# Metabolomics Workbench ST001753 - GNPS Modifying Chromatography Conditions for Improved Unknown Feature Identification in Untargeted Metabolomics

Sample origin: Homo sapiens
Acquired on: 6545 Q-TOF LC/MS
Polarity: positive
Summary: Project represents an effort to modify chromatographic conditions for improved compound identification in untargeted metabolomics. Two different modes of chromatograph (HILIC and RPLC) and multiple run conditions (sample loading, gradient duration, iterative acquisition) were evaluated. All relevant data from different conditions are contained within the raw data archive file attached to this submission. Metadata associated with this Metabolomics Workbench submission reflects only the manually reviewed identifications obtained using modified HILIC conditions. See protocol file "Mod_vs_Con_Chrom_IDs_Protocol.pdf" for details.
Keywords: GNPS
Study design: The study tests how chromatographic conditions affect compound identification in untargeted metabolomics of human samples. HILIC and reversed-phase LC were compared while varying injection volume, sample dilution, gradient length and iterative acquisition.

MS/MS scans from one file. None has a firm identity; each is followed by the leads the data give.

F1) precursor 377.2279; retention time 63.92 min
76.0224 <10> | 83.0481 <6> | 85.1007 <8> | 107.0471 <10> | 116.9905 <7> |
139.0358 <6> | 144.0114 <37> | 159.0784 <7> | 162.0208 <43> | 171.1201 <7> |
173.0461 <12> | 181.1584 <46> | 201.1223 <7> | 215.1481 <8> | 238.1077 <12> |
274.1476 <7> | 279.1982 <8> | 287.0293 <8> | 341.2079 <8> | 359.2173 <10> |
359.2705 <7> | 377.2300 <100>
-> Mass differences fit H2O to 359.2173. By mass alone: 85.1007 C6H13+.

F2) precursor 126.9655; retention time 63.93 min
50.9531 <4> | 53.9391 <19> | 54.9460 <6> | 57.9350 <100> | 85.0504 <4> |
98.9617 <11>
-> Reads as inorganic or metal-containing ion.

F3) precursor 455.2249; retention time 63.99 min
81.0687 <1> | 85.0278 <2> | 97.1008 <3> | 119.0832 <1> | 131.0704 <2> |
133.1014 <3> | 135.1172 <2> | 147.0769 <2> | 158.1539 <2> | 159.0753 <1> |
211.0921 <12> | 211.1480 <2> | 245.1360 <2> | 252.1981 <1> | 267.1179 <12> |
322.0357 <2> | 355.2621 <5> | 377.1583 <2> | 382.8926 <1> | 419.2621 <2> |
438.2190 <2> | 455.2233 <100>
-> Ion formula probably C21H36NaO9+.

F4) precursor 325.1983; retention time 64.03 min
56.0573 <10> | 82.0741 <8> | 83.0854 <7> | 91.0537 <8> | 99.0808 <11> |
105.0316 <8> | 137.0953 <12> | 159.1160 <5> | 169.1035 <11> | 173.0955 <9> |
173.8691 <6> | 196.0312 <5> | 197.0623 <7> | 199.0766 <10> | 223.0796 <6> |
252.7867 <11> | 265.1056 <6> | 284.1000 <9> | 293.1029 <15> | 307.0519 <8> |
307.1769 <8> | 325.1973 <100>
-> By mass alone: 159.1160 C12H15+, 99.0808 C6H11O+, 91.0537 C7H7+, 83.0854 C6H11+. Often a marker: 91.0537 (benzyl or tropylium); isomers are possible.

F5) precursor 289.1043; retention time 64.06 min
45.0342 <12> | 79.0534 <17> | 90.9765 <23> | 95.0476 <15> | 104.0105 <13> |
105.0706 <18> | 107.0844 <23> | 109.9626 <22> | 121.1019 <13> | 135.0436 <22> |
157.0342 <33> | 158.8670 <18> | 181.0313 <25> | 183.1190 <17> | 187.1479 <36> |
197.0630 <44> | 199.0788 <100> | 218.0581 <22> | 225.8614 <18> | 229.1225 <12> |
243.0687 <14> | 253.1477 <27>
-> By mass alone: 79.0534 C6H7+.

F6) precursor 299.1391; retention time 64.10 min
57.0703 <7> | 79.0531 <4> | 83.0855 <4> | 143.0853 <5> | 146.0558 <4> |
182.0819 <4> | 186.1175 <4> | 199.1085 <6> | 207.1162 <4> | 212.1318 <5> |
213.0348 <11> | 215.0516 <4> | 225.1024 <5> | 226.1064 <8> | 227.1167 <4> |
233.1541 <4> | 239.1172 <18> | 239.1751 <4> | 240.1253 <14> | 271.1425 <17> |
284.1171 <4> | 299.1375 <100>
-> C17H19N2O3+; most likely C17H18N2O3 as [M+H]+. No structure assigned.

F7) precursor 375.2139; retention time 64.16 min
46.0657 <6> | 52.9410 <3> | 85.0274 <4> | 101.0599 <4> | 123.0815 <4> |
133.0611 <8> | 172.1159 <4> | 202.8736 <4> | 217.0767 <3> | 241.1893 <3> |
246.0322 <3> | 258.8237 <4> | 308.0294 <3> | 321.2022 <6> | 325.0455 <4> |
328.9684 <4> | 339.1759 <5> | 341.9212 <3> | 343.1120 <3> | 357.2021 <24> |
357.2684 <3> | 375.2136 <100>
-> Composition C20H32NaO5+; not identified further.

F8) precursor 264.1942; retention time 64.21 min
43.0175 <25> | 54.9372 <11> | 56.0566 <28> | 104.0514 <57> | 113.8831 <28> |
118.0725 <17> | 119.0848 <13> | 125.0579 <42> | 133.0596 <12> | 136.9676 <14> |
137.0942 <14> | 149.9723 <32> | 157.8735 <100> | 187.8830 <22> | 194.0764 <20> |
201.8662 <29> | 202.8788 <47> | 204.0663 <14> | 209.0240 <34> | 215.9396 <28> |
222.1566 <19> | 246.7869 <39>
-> By mass alone: 119.0848 C9H11+, 43.0175 C2H3O+.

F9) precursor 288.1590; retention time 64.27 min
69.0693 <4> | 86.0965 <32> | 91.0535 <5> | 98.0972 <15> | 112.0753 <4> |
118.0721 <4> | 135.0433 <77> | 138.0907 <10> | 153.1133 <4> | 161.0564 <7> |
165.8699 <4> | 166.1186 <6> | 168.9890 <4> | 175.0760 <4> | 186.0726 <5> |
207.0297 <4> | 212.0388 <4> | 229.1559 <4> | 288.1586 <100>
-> Tentative formulas, best first: C17H22NO3+ (44% of fragment height). Top candidate: [M+H]+ of C17H21NO3. Under C17H22NO3+: fragment formulas: 138.0907 C8H12NO+, 135.0433 C8H7O2+, 112.0753 C6H10NO+, 91.0535 C7H7+, 86.0965 C5H12N+, 69.0693 C5H9+. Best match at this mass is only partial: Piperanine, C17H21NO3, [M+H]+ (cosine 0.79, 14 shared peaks).

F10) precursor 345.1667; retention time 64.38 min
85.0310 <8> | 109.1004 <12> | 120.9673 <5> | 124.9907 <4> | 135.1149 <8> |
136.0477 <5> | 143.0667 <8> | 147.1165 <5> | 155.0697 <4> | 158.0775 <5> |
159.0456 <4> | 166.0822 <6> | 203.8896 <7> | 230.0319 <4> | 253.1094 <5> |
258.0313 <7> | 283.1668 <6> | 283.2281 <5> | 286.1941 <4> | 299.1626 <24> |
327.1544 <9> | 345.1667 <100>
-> Ion formula probably C18H26NaO5+.

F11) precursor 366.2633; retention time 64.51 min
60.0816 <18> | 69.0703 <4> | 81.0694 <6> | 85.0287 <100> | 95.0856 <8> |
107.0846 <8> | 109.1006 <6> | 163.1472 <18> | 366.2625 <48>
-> A weak lead: CAR 14:3, C21H35NO4, [M+H]+.
Annotated peaks: 366.2625 = precursor; 163.1472 = C12H19+; 109.1006 = C8H13+; 107.0846 = C8H11+; 95.0856 = C7H11+; 85.0287 = C4H5O2+; 81.0694 = C6H9+; 69.0703 = C5H9+; 60.0816 = C3H10N+

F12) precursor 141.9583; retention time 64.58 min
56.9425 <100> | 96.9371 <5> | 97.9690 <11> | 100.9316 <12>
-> Reads as inorganic or metal-containing ion.

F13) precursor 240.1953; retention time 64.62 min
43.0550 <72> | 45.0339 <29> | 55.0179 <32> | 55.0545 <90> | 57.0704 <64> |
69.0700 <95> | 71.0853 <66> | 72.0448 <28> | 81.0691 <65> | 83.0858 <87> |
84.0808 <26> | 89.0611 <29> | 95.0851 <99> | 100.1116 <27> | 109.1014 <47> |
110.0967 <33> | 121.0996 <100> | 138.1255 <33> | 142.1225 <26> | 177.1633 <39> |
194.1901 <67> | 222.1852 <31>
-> Ion formula probably C14H26NO2+.
Annotated peaks: 222.1852 = C14H24NO+ (loss of H2O); 194.1901 = C13H24N+ (loss of CH2O2); 177.1633 = C13H21+ (loss of CH5NO2); 142.1225 = C8H16NO+ (loss of C6H10O); 110.0967 = C7H12N+; 109.1014 = C8H13+; 100.1116 = C6H14N+; 95.0851 = C7H11+; 84.0808 = C5H10N+; 83.0858 = C6H11+; 81.0691 = C6H9+; 72.0448 = C3H6NO+; 71.0853 = C5H11+; 69.0700 = C5H9+; 57.0704 = C4H9+; 55.0545 = C4H7+; 55.0179 = C3H3O+; 45.0339 = C2H5O+; 43.0550 = C3H7+
Structure candidates for C14H27NO3 [M+H-H2O]+, most likely first: N-Lauroylglycine, CCCCCCCCCCCC(=O)NCC(=O)O 0.28; something else 0.72

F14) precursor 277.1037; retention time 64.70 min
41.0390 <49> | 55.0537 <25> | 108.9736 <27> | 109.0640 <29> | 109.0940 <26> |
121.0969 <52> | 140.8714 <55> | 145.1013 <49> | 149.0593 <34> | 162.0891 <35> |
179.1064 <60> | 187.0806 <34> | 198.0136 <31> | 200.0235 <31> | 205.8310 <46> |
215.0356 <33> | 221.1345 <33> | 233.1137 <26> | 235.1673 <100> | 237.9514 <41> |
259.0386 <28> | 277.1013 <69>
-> Mass differences fit CO2 to 233.1137. By mass alone: 145.1013 C11H13+, 121.0969 C4H13N2O2+, 55.0537 C4H7+, 41.0390 C3H5+.

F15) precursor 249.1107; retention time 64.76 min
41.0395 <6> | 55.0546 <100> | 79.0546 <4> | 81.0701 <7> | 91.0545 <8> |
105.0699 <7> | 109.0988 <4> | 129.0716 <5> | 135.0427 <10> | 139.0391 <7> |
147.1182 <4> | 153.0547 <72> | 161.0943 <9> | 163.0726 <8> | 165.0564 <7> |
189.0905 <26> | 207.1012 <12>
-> Ion formula probably C14H17O4+.
Annotated peaks: 207.1012 = C12H15O3+ (loss of C2H2O); 189.0905 = C12H13O2+ (loss of C2H4O2); 153.0547 = C8H9O3+ (loss of C6H8O); 139.0391 = C7H7O3+; 105.0699 = C8H9+; 91.0545 = C7H7+; 81.0701 = C6H9+; 79.0546 = C6H7+; 55.0546 = C4H7+

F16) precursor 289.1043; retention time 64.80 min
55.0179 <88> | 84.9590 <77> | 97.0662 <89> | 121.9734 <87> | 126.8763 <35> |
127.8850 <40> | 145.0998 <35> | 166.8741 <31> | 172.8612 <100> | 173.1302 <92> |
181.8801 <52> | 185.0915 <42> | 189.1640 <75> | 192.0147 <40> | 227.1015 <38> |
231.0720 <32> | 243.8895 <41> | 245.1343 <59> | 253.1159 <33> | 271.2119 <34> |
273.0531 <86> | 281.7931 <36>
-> By mass alone: 55.0179 C3H3O+.

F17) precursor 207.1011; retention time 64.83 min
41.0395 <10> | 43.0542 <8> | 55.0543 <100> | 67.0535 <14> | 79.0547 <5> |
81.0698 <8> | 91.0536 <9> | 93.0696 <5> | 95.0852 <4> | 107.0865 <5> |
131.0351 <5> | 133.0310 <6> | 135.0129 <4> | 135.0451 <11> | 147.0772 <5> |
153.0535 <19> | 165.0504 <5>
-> C12H15O3+; most likely C12H14O3 as [M+H]+. No structure assigned.
Annotated peaks: 153.0535 = C8H9O3+ (loss of C4H6); 95.0852 = C7H11+; 93.0696 = C7H9+; 91.0536 = C7H7+; 81.0698 = C6H9+; 79.0547 = C6H7+; 67.0535 = C5H7+; 55.0543 = C4H7+; 43.0542 = C3H7+

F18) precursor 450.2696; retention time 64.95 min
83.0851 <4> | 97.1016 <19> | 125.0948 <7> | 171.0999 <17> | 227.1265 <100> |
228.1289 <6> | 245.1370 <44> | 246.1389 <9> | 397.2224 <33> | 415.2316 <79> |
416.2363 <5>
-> Ion formula probably C21H40NO9+.
Annotated peaks: 415.2316 = C21H35O8+ (loss of H2O + NH3); 397.2224 = C21H33O7+ (loss of 2 H2O + NH3); 245.1370 = C12H21O5+; 227.1265 = C12H19O4+; 97.1016 = C7H13+; 83.0851 = C6H11+

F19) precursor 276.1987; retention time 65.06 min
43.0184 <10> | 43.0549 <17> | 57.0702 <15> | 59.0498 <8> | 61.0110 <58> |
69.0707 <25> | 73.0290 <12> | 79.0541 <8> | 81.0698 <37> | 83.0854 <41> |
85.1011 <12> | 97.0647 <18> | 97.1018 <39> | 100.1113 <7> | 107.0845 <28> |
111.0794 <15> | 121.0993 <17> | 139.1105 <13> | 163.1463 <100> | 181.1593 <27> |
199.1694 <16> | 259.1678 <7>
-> By mass alone: 100.1113 C6H14N+, 85.1011 C6H13+, 83.0854 C6H11+, 73.0290 C3H5O2+, 57.0702 C4H9+, 43.0549 C3H7+, 43.0184 C2H3O+.

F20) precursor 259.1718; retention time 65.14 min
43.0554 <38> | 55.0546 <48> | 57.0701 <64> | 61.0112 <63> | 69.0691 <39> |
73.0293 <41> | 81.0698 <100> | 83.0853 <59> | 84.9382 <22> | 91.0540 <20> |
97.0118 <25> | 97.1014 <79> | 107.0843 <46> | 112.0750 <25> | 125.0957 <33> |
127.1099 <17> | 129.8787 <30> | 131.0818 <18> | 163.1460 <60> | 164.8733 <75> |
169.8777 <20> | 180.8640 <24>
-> By mass alone: 125.0957 C8H13O+, 97.1014 C7H13+, 83.0853 C6H11+, 81.0698 C6H9+, 69.0691 C5H9+, 57.0701 C4H9+, 55.0546 C4H7+.

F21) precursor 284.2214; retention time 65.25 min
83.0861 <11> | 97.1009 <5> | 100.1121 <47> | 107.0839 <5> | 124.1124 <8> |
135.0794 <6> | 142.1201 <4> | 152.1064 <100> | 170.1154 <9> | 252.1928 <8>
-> C16H30NO3+; most likely C16H29NO3 as [M+H]+. No structure assigned. Likely class: Fatty Acyls.
Annotated peaks: 152.1064 = C9H14NO+; 135.0794 = C9H11O+; 124.1124 = C8H14N+; 100.1121 = C6H14N+; 97.1009 = C7H13+; 83.0861 = C6H11+

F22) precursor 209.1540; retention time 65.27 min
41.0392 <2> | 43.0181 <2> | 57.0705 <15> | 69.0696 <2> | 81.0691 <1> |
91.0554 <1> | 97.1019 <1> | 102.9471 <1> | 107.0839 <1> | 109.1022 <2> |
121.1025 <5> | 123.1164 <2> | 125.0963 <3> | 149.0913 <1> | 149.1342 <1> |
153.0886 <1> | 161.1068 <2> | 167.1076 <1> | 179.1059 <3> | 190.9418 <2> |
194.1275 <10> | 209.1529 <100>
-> Ion formula probably C13H21O2+.
Annotated peaks: 209.1529 = precursor; 179.1059 = C11H15O2+ (loss of C2H6); 125.0963 = C8H13O+ (loss of C5H8O); 123.1164 = C9H15+ (loss of C4H6O2); 97.1019 = C7H13+; 81.0691 = C6H9+; 69.0696 = C5H9+; 57.0705 = C4H9+; 43.0181 = C2H3O+; 41.0392 = C3H5+
